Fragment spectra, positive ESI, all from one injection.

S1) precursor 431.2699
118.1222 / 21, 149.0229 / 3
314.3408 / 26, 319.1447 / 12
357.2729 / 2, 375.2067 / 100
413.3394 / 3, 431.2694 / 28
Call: Mass differences fit C4H8 to 375.2067. By mass alone: 118.1222 C6H16NO+. Retention time: 39.9 min.

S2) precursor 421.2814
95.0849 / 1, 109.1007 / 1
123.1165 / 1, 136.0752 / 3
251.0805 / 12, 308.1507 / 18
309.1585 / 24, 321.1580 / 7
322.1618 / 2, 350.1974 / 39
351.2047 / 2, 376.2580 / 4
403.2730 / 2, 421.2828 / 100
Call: Likely formula C27H36N2O2 ([M+H]+, ion C27H37N2O2+). Class: Anthracenes. Estimated probability 0.81. Retention time: 40.2 min.
Chance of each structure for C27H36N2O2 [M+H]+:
CCCCCCCCNc1ccc(NCCCCC)c2c1C(=O)c1ccccc1C2=O (in silico): 0.16
CCCCC(CC)CNc1ccc(NCCC(C)C)c2c1C(=O)c1ccccc1C2=O: 0.12
other: 0.72
Annotated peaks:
421.2828: C27H37N2O2+ precursor
403.2730: C27H35N2O+ loss of H2O
351.2047: C22H27N2O2+ loss of C5H10
350.1974: C22H26N2O2+•
321.1580: C20H21N2O2+ loss of C7H16
309.1585: C19H21N2O2+ loss of C8H16
308.1507: C19H20N2O2+•
251.0805: C15H11N2O2+ loss of C12H26
136.0752: C8H10NO+

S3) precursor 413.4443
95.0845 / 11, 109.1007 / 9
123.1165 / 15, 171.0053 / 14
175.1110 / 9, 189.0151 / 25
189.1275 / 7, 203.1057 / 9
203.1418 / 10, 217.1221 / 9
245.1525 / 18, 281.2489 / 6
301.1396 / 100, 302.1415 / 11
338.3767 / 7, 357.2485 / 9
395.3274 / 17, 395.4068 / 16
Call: By mass alone: 123.1165 C9H15+, 109.1007 C8H13+, 95.0845 C7H11+. Retention time: 40.2 min.

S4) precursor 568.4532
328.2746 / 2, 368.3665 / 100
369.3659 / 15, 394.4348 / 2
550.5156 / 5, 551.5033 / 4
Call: Best ion formula, uncertain: C33H62NO6+. A better scan would help confirm this. Retention time: 40.4 min.

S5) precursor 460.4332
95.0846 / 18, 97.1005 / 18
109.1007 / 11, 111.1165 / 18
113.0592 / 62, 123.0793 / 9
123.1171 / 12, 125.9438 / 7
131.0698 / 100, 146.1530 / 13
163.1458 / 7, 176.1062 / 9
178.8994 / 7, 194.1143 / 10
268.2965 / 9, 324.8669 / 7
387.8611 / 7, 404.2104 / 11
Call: Formula candidates: C27H58NO4+ (score 0.68, explains 58%). If C27H58NO4+: peaks explained: 131.0698 C6H11O3+, 123.1171 C9H15+, 123.0793 C8H11O+, 113.0592 C6H9O2+, 111.1165 C8H15+, 109.1007 C8H13+, 97.1005 C7H13+, 95.0846 C7H11+. Retention time: 40.5 min.

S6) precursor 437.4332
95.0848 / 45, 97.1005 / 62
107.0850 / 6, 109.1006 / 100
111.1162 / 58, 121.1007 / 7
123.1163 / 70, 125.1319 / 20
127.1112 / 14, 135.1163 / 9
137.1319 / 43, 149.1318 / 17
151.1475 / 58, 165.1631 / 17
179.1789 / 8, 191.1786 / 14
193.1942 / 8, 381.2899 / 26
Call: Likely formula C29H56O2 ([M+H]+, ion C29H57O2+). Estimated probability 0.86. Retention time: 40.5 min.
Annotated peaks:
193.1942: C14H25+
191.1786: C14H23+
179.1789: C13H23+
165.1631: C12H21+
151.1475: C11H19+
149.1318: C11H17+
137.1319: C10H17+
135.1163: C10H15+
127.1112: C8H15O+
125.1319: C9H17+
123.1163: C9H15+
121.1007: C9H13+
111.1162: C8H15+
109.1006: C8H13+
107.0850: C8H11+
97.1005: C7H13+
95.0848: C7H11+

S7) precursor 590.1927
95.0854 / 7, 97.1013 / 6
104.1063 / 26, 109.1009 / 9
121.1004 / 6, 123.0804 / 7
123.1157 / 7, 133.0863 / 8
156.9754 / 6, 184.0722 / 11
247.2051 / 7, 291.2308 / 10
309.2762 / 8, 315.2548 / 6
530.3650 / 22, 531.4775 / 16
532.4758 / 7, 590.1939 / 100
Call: By mass alone: 123.1157 C9H15+, 123.0804 C8H11O+, 121.1004 C9H13+, 109.1009 C8H13+, 104.1063 C5H14NO+, 97.1013 C7H13+, 95.0854 C7H11+. Retention time: 40.6 min.

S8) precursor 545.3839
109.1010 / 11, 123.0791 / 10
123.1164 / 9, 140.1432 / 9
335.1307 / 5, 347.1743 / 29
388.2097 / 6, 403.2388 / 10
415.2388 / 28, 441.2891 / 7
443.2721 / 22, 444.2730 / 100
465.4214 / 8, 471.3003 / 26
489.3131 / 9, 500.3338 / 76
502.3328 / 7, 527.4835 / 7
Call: By mass alone: 140.1432 C9H18N+, 123.1164 C9H15+, 109.1010 C8H13+. Retention time: 40.6 min.

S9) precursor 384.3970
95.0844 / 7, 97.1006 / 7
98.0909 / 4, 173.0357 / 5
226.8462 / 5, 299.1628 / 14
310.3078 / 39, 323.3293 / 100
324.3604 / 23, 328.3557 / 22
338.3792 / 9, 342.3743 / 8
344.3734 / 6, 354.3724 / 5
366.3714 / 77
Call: By mass alone: 97.1006 C7H13+, 95.0844 C7H11+. Retention time: 40.8 min.

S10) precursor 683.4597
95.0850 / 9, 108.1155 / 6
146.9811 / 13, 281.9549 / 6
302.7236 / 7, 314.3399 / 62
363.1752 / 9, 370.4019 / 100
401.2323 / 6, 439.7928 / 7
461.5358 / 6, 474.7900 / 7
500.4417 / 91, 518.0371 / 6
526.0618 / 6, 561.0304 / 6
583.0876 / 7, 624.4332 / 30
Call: Best ion formula, uncertain: C40H63N2O7+. This ion alone may not settle the call. Estimated probability 0.63. Retention time: 41.0 min.
Annotated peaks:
624.4332: C39H60O6+•
401.2323: C24H33O5+
370.4019: C24H52NO+
314.3399: C20H44NO+
95.0850: C7H11+

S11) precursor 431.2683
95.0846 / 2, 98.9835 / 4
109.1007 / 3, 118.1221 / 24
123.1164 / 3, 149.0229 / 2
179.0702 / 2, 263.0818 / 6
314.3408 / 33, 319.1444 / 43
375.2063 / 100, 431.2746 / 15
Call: Mass differences fit C4H8 to 375.2063. By mass alone: 118.1221 C6H16NO+. Retention time: 41.2 min.

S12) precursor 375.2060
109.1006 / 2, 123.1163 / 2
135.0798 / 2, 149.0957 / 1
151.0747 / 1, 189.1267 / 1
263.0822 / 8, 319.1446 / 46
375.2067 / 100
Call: Mass differences fit C4H8 to 319.1446. Formula candidates: C21H28FN2O3+ (score 0.51, explains 100%). Top candidate: [M+H]+ of C21H27FN2O3. If C21H28FN2O3+: main product ions: 319.1446 C17H20FN2O3+, 263.0822 C13H12FN2O3+. Retention time: 41.2 min.

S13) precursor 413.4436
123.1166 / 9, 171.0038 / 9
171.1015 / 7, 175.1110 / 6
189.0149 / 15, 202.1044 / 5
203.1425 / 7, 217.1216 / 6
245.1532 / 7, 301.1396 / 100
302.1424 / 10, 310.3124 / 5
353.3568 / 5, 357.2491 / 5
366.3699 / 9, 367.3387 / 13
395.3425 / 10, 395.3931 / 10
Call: By mass alone: 171.1015 C9H15O3+, 123.1166 C9H15+. Retention time: 41.2 min.

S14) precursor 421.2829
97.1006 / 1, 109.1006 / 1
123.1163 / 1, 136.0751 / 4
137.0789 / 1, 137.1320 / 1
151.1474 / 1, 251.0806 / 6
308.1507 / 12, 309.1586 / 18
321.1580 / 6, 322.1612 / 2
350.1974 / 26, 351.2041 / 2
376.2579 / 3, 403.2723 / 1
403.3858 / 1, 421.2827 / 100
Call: [M+H]+ of C27H36N2O2; a weak lead is 1-(2-ethylhexylamino)-4-(pentylamino)anthracene-9,10-dione, CCCCCNc1ccc(NCC(CC)CCCC)c2c1C(=O)c1ccccc1C2=O or something close to it. Class: Anthracenes. Estimated probability 0.52. Retention time: 41.3 min.
Chance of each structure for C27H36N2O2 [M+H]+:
CCCCCCCCNc1ccc(NCCCCC)c2c1C(=O)c1ccccc1C2=O (in silico): 0.14
1-(2-ethylhexylamino)-4-(pentylamino)anthracene-9,10-dione, CCCCCNc1ccc(NCC(CC)CCCC)c2c1C(=O)c1ccccc1C2=O: 0.06
CCCCC(CC)CNc1ccc(NCCC(C)C)c2c1C(=O)c1ccccc1C2=O: 0.04
other: 0.76
Annotated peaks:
421.2827: C27H37N2O2+ precursor
403.2723: C27H35N2O+ loss of H2O
351.2041: C22H27N2O2+ loss of C5H10
350.1974: C22H26N2O2+•
321.1580: C20H21N2O2+ loss of C7H16
309.1586: C19H21N2O2+ loss of C8H16
308.1507: C19H20N2O2+•
251.0806: C15H11N2O2+ loss of C12H26
136.0751: C8H10NO+
123.1163: C9H15+
109.1006: C8H13+

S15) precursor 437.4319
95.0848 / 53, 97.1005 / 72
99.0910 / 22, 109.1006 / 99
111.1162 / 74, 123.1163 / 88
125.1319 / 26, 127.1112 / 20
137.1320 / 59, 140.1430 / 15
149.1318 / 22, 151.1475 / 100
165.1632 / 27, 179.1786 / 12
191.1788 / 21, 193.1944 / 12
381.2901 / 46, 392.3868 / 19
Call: Likely formula C29H56O2 ([M+H]+, ion C29H57O2+). Estimated probability 0.85. Retention time: 41.6 min.
Annotated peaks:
193.1944: C14H25+
191.1788: C14H23+
179.1786: C13H23+
165.1632: C12H21+
151.1475: C11H19+
149.1318: C11H17+
137.1320: C10H17+
127.1112: C8H15O+
125.1319: C9H17+
123.1163: C9H15+
111.1162: C8H15+
109.1006: C8H13+
97.1005: C7H13+
95.0848: C7H11+

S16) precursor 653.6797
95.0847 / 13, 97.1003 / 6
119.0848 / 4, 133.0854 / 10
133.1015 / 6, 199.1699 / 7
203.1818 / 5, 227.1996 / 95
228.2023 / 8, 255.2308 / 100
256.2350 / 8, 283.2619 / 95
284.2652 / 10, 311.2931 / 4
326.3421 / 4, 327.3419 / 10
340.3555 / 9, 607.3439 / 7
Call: By mass alone: 133.0854 C6H13O3+, 97.1003 C7H13+, 95.0847 C7H11+. Formula candidates: C43H89O3+ (score 0.38, explains 61%). Retention time: 41.7 min.

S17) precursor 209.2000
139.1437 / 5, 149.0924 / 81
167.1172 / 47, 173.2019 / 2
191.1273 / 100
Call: Composition C13H25N2+; not identified further. A better scan would help confirm this. Much of the strong signal is not assigned to this ion. Retention time: 41.8 min.

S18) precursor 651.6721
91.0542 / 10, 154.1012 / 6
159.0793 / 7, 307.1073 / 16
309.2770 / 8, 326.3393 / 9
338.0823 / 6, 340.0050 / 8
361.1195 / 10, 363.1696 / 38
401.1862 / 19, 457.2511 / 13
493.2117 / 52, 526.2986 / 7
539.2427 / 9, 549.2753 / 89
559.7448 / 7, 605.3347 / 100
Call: Best ion formula, uncertain: C42H87N2O2+. A better scan would help confirm this. Much of the strong signal is not assigned to this ion. Retention time: 41.9 min.

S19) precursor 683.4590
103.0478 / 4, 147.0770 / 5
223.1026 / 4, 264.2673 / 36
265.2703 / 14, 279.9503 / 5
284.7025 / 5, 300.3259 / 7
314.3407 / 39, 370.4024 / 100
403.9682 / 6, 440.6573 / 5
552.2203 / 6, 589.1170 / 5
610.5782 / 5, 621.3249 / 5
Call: Best ion formula, uncertain: C40H63N2O7+. This ion alone may not settle the call. Estimated probability 0.69. Retention time: 42.0 min.
Annotated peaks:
370.4024: C24H52NO+
314.3407: C20H44NO+
300.3259: C19H42NO+
264.2673: C18H34N+

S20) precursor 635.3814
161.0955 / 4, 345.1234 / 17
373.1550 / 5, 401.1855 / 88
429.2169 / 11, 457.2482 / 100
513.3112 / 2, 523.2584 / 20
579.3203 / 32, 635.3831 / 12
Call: Mass differences fit C4H8 to 579.3203. Formula candidates: C39H56O5P+ (score 0.40, explains 100%). Retention time: 42.0 min.

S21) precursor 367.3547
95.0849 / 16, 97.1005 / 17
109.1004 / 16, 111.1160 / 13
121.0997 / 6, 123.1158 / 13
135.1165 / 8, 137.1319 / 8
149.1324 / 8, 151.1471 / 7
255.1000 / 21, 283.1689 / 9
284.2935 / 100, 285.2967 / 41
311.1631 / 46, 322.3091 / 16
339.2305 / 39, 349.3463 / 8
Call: Likely formula C24H46O2 ([M+H]+, ion C24H47O2+). Retention time: 42.1 min.

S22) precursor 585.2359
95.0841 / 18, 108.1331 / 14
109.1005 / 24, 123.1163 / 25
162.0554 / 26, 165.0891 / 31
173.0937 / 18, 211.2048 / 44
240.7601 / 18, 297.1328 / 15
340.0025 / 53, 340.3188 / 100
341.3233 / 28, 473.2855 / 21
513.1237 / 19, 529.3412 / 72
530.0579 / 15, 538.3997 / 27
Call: By mass alone: 123.1163 C9H15+, 109.1005 C8H13+. Retention time: 42.1 min.

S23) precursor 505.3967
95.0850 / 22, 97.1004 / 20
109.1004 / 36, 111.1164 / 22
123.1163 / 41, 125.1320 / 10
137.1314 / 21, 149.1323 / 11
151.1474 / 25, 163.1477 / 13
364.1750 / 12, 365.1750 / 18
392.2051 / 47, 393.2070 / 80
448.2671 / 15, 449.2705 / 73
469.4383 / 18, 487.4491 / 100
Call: By mass alone: 163.1477 C12H19+, 151.1474 C11H19+, 149.1323 C11H17+, 137.1314 C10H17+, 125.1320 C9H17+, 123.1163 C9H15+, 111.1164 C8H15+, 109.1004 C8H13+, 97.1004 C7H13+, 95.0850 C7H11+. Retention time: 42.3 min.

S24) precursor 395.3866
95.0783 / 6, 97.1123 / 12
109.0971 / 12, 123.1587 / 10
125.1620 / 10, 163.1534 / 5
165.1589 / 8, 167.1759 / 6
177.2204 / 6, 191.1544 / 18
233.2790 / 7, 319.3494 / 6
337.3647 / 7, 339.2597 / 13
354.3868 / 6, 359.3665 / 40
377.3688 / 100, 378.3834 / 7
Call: Composition C26H51O2+; not identified further. A better scan would help confirm this. Much of the strong signal is not assigned to this ion. Retention time: 42.6 min.

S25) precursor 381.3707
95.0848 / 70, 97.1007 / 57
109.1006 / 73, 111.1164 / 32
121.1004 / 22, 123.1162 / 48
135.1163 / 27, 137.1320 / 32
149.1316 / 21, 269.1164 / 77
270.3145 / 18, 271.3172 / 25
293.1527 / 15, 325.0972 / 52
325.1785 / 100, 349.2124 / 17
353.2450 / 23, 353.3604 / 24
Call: Best ion formula, uncertain: C25H49O2+. A better scan would help confirm this. Estimated probability 0.81. Retention time: 42.6 min.
Annotated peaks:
149.1316: C11H17+
137.1320: C10H17+
135.1163: C10H15+
123.1162: C9H15+
121.1004: C9H13+
111.1164: C8H15+
109.1006: C8H13+
97.1007: C7H13+
95.0848: C7H11+

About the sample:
Organism or sample type: Homo sapiens
Instrument: LTQ Orbitrap Velos
Extract: MPLEx chloroform phase (lipids)
Material: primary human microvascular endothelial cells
Time: 48 h
Method: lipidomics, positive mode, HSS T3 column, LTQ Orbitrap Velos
Treatment: icMERS-CoV infection
Study: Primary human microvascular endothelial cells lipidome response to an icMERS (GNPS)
